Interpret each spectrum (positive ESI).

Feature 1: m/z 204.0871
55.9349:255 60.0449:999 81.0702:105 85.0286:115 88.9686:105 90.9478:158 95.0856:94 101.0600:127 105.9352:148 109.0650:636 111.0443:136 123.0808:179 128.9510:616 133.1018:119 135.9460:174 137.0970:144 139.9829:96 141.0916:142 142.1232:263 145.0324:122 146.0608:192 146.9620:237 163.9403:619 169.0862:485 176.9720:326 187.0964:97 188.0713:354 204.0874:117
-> Best ion formula, uncertain: C8H14NO5+. The call may need more than this one scan. Some main peaks are unassigned, so the spectrum may be mixed. Observed at 2.5 min.

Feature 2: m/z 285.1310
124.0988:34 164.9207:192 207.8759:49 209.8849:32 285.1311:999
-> Composition C12H22NaO6+; not identified further. This ion alone may not settle the call. Observed at 2.5 min.

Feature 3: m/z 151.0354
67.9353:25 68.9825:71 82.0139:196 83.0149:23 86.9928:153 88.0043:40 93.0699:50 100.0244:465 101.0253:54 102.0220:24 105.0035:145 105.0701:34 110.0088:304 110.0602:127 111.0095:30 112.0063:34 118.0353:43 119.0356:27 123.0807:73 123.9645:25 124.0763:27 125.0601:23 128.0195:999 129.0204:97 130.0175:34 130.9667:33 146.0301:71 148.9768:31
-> Reads as magnesium adduct ion (MgC5H7N2O2+). (p = 0.79). Observed at 2.5 min.

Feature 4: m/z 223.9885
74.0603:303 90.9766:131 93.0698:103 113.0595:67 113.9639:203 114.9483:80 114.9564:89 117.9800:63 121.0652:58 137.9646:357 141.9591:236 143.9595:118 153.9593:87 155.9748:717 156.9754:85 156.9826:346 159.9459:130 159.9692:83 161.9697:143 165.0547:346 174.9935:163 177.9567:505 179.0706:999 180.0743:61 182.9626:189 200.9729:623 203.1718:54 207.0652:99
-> Likely inorganic or metal-containing ion. (p = 0.80). Observed at 2.5 min.

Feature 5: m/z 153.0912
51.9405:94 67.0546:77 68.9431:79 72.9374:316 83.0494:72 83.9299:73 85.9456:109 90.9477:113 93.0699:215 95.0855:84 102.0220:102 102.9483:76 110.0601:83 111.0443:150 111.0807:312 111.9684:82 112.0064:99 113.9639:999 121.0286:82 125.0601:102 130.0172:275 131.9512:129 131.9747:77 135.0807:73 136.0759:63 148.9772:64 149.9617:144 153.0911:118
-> C9H13O2+; most likely C9H12O2 as [M+H]+. No structure assigned. Some main peaks are unassigned, so the spectrum may be mixed. Observed at 2.5 min.

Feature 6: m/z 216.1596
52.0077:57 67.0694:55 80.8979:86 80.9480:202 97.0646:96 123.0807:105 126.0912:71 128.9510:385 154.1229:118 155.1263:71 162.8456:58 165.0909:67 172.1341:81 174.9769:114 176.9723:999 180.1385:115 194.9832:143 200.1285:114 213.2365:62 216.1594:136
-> Composition C11H22NO3+; not identified further. A better scan would help confirm this. Some main peaks are unassigned, so the spectrum may be mixed. Observed at 2.5 min.

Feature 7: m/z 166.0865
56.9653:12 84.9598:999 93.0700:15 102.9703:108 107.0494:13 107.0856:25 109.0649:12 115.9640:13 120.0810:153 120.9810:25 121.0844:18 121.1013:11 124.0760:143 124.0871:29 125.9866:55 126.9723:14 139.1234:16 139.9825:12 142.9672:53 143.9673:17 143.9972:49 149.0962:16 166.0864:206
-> Composition C9H12NO2+; not identified further. Some main peaks are unassigned, so the spectrum may be mixed. Observed at 2.5 min.

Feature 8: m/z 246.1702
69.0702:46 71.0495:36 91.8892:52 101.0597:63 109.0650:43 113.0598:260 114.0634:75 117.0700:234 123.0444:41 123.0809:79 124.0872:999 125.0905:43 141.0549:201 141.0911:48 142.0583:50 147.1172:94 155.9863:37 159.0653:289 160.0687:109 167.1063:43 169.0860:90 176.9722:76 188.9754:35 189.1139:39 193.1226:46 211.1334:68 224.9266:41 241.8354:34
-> Best ion formula, uncertain: C12H24NO4+. Observed at 2.6 min.

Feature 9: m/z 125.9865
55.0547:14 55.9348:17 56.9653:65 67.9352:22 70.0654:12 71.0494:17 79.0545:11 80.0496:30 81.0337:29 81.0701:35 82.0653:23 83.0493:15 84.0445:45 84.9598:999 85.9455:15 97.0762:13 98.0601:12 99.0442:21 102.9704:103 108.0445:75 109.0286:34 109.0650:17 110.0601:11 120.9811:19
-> Reads as calcium adduct ion (CaC3H4NO2+). (p = 0.65). Observed at 2.6 min.

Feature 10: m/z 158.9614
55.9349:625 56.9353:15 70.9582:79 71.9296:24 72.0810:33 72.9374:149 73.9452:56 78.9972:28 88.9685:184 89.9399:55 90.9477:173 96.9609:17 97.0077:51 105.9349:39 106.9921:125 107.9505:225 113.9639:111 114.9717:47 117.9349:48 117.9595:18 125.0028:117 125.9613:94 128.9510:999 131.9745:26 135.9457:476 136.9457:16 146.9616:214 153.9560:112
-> Likely inorganic or metal-containing ion. (p = 0.80). Observed at 2.7 min.

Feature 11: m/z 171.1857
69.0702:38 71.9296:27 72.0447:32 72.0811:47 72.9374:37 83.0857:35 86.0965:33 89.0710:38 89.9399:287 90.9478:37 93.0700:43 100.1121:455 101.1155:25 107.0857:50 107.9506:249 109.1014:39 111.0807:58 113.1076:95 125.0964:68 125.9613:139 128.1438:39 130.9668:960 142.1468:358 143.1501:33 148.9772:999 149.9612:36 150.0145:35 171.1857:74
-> Composition C10H23N2+; not identified further. A better scan would help confirm this. Some main peaks are unassigned, so the spectrum may be mixed. Observed at 2.7 min.

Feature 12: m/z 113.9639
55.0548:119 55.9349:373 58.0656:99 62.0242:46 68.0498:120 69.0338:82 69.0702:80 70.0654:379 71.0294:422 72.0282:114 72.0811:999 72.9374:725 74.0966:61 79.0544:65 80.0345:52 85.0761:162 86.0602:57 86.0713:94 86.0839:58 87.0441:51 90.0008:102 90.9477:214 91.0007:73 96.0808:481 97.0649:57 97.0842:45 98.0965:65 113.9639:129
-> Reads as iron adduct ion (FeC2H4NO+). A better scan would help confirm this. (p = 0.95). Observed at 2.7 min.

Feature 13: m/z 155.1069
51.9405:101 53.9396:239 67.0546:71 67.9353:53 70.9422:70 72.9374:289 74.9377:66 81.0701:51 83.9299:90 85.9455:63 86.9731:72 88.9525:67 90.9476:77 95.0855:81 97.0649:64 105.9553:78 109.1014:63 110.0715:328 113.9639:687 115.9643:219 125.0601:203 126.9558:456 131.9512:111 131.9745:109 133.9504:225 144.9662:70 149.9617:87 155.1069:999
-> Composition C9H15O2+; not identified further. A better scan would help confirm this. Some main peaks are unassigned, so the spectrum may be mixed. Observed at 2.7 min.

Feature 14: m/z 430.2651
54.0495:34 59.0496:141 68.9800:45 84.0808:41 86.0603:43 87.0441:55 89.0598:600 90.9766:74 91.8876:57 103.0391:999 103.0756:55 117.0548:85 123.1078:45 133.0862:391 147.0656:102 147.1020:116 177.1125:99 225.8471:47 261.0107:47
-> Tentatively CCOC(=O)COCCOCCOCCOCCOCCOCCOCCO (C18H36O10, [M+NH4]+). Class: Carboxylic acids and derivatives. (p = 0.66). Observed at 2.8 min.
Possible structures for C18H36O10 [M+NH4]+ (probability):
0.66 CCOC(=O)COCCOCCOCCOCCOCCOCCOCCO
0.05 COC(=O)CCOCCOCCOCCOCCOCCOCCOCCO
0.29 something else
Fragment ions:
59.0496 C3H7O+
87.0441 C4H7O2+
89.0598 C4H9O2+
103.0391 C4H7O3+
103.0756 C5H11O2+
117.0548 C5H9O3+
133.0862 C6H13O3+
147.0656 C6H11O4+
147.1020 C7H15O3+
177.1125 C8H17O4+

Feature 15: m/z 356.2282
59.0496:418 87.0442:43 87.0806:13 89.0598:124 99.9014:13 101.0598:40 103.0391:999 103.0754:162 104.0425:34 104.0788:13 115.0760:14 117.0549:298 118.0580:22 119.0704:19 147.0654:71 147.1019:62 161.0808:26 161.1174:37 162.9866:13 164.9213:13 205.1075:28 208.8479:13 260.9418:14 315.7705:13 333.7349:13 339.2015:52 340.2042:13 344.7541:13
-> [M+NH4]+ of C15H30O8; a weak lead is CCOC(=O)COCCOCCOCCOCCOCCOC or something close to it. Class: Carboxylic acids and derivatives. (p = 0.51). Observed at 2.8 min.
Possible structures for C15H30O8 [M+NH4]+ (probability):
0.06 CCOCCOCCOCCOCCOCCOCC(=O)OC
0.06 CCOC(=O)COCCOCCOCCOCCOCCOC
0.88 something else
Fragment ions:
59.0496 C3H7O+
87.0442 C4H7O2+
89.0598 C4H9O2+
103.0391 C4H7O3+
103.0754 C5H11O2+
117.0549 C5H9O3+
147.0654 C6H11O4+
147.1019 C7H15O3+
339.2015 C15H31O8+ loss of NH3

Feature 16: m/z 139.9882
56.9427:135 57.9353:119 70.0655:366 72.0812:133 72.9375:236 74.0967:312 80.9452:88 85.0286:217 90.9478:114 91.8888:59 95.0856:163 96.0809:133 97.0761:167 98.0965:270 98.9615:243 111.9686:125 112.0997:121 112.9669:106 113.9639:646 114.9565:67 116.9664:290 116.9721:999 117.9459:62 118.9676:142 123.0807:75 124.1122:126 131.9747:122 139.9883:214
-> Likely inorganic or metal-containing ion. (p = 0.80). Observed at 2.8 min.

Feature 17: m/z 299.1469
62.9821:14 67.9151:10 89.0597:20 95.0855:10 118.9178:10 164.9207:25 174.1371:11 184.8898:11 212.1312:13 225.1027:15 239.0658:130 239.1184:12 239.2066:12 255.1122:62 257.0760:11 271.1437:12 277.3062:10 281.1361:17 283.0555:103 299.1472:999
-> Best ion formula, uncertain: C13H24NaO6+. This ion alone may not settle the call. Observed at 2.8 min.

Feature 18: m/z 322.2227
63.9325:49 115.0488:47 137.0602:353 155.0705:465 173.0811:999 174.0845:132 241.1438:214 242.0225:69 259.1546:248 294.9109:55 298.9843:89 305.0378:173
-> C15H32NO6+; most likely C15H28O6 as [M+NH4]+. No structure assigned. (p = 0.78). Observed at 2.8 min.
Fragment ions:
137.0602 C8H9O2+
155.0705 C8H11O3+
173.0811 C8H13O4+
241.1438 C13H21O4+ loss of C2H11NO2
259.1546 C13H23O5+ loss of C2H9NO

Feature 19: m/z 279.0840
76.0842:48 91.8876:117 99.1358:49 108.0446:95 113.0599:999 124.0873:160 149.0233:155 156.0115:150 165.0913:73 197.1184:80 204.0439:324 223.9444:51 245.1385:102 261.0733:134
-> Best ion formula, uncertain: C12H16NaO6+. (p = 0.65). Observed at 2.9 min.
Fragment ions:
113.0599 C6H9O2+
149.0233 C8H5O3+
165.0913 C10H13O2+
261.0733 C12H14NaO5+ loss of H2O

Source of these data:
Organism or sample type: Homo sapiens
Mass spectrometer: Q Exactive
Study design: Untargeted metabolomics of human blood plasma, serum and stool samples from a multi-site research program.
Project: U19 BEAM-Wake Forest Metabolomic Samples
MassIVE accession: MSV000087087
